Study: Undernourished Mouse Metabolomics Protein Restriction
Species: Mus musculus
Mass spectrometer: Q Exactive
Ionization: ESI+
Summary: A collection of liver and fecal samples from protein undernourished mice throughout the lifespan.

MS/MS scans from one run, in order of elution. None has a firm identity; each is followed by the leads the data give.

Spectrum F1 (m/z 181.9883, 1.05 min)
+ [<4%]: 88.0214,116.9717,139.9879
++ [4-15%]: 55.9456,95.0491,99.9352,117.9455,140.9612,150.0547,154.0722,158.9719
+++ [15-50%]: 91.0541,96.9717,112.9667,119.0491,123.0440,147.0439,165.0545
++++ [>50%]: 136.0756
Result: Likely inorganic or metal-containing ion. This scan alone may not settle the call. Estimated probability 0.72.

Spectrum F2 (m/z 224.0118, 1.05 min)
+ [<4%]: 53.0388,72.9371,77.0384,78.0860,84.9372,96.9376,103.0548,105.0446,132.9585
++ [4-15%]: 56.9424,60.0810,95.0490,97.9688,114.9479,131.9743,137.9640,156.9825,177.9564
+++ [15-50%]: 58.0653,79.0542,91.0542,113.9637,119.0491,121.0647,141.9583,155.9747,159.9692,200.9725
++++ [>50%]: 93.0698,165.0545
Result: Likely inorganic or metal-containing ion. This scan alone may not settle the call. Estimated probability 0.78.

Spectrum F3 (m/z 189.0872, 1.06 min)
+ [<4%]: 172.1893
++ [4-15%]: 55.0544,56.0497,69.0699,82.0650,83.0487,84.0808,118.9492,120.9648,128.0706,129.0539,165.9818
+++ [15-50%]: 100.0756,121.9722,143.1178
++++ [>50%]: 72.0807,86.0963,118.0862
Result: C7H13N2O4+; most likely C7H12N2O4 as [M+H]+. No structure assigned. Estimated probability 0.78.
Structure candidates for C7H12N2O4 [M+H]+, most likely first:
6-(carbamoylamino)-6-oxohexanoic acid, NC(=O)NC(=O)CCCCC(=O)O 6%
NC(=O)NCCCCC(=O)C(=O)O (in silico) 5%
none of these 89%
Peak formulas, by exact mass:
m/z 129.0539 C6H9O3+
m/z 128.0706 C6H10NO2+
m/z 118.0862 C5H12NO2+
m/z 100.0756 C5H10NO+
m/z 86.0963 C5H12N+
m/z 84.0808 C5H10N+
m/z 83.0487 C5H7O+
m/z 82.0650 C5H8N+
m/z 72.0807 C4H10N+
m/z 69.0699 C5H9+
m/z 56.0497 C3H6N+
m/z 55.0544 C4H7+

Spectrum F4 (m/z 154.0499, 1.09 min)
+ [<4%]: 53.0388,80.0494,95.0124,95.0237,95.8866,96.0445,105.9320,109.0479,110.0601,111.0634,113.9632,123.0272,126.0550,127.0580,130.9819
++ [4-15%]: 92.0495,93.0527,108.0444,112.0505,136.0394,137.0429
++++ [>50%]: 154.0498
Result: Ion formula C7H8NO3+; adduct and structure open. This scan alone may not settle the call.

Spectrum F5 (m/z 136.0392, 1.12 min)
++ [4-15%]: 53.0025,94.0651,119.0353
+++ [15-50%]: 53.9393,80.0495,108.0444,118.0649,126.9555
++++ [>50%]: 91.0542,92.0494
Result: Tentative composition C7H6NO2+.

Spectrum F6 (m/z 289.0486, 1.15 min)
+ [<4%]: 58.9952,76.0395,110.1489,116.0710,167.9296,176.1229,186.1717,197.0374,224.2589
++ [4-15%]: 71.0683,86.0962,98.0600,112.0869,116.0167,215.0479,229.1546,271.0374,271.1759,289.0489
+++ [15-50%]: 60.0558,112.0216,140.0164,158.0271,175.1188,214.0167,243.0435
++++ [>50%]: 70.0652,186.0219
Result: C10H13N2O6S+; most likely C10H12N2O6S as [M+H]+. No structure assigned. Class: Carboxylic acids and derivatives. This scan alone may not settle the call. Estimated probability 0.84.
Peak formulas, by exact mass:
m/z 289.0489 C10H13N2O6S+ (precursor)
m/z 271.0374 C10H11N2O5S+
m/z 243.0435 C9H11N2O4S+
m/z 215.0479 C8H11N2O3S+
m/z 214.0167 C8H8NO4S+
m/z 186.0219 C7H8NO3S+
m/z 158.0271 C6H8NO2S+
m/z 140.0164 C6H6NOS+
m/z 116.0167 C4H6NOS+
m/z 112.0216 C5H6NS+
m/z 98.0600 C5H8NO+
m/z 70.0652 C4H8N+

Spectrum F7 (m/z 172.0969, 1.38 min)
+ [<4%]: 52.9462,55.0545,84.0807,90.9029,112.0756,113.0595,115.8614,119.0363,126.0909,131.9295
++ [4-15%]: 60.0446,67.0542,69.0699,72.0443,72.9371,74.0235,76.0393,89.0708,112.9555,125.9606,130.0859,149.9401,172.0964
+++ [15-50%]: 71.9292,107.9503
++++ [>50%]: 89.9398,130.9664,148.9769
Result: Ion formula C8H14NO3+; adduct and structure open. This scan alone may not settle the call. Much of the strong signal is not assigned to this ion.

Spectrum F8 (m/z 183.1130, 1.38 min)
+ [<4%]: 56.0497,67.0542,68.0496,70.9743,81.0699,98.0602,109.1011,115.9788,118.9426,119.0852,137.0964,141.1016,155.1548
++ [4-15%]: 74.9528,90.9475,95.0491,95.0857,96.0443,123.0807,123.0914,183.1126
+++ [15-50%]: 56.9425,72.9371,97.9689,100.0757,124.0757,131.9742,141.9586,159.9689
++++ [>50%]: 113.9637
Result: Ion formula C9H15N2O2+; adduct and structure open. This scan alone may not settle the call. Much of the strong signal is not assigned to this ion.

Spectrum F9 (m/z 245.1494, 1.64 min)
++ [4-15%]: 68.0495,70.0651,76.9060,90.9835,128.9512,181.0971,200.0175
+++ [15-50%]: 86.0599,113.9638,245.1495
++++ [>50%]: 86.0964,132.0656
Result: Tentatively CC(C)CC(N)C(=O)N1CC(O)CC1C(=O)O or a related isomer (C11H20N2O4, [M+H]+). Class: Carboxylic acids and derivatives. Estimated probability 0.68.
Structure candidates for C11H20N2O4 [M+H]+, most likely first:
CC(C)CC(N)C(=O)N1CC(O)CC1C(=O)O 68%
isoleucyl-hydroxyproline, CCC(C)C(N)C(=O)N1CC(O)CC1C(=O)O 13%
none of these 19%
Peak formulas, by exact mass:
m/z 245.1495 C11H21N2O4+ (precursor)
m/z 181.0971 C9H13N2O2+
m/z 132.0656 C5H10NO3+
m/z 86.0964 C5H12N+
m/z 86.0599 C4H8NO+
m/z 70.0651 C4H8N+
m/z 68.0495 C4H6N+

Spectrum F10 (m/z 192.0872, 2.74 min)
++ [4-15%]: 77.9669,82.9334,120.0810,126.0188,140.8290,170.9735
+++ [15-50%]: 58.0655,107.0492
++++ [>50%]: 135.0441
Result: Small ions: 58.0655 C3H8N+.

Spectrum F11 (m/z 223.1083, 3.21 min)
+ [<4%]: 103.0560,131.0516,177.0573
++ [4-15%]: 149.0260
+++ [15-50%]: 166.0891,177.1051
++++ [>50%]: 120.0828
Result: Ion formula C11H15N2O3+; adduct and structure open. This scan alone may not settle the call. Much of the strong signal is not assigned to this ion.

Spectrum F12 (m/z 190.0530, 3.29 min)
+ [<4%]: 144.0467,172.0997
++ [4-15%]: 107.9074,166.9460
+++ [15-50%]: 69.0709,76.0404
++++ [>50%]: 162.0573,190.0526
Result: Tentative composition C7H12NO3S+. This spectrum alone may not be enough to confirm it.

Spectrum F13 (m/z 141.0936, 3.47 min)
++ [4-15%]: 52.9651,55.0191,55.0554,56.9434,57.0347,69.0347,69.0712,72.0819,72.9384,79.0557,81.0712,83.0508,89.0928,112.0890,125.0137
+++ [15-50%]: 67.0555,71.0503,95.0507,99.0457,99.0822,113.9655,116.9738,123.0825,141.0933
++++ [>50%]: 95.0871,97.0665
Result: Neutral losses: H2O to 123.0825, C2H2O to 99.0822, CH2O2 to 95.0871, C2H6O to 95.0507.

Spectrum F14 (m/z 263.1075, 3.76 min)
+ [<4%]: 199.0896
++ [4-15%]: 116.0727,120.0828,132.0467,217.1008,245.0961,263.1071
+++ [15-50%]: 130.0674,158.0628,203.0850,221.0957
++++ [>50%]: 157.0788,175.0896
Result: Formula candidates: C10H19N2O4S+ 0.58. Top candidate: [M+H]+ of C10H18N2O4S. Under C10H19N2O4S+: fragment formulas: 245.0961 C10H17N2O3S+, 221.0957 C8H17N2O3S+, 217.1008 C9H17N2O2S+, 203.0850 C8H15N2O2S+, 175.0896 C7H15N2OS+, 158.0628 C7H12NOS+, 157.0788 C7H13N2S+. Neutral losses: H2O to 245.0961, C2H2O to 221.0957, CH2O2 to 217.1008, C2H4O2 to 203.0850.

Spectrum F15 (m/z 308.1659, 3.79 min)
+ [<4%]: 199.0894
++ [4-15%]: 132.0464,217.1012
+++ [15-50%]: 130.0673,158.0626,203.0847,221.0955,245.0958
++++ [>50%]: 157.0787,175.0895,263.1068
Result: Neutral losses: C2H7N to 263.1068, C3H9NO2 to 217.1012.

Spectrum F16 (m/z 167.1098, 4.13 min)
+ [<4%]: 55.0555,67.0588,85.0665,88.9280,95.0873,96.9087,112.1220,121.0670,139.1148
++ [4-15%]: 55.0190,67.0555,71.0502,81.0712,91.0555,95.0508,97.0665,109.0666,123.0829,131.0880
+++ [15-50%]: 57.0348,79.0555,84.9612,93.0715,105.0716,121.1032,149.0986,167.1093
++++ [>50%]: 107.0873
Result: Neutral losses: H2O to 149.0986, CH2O2 to 121.1032.
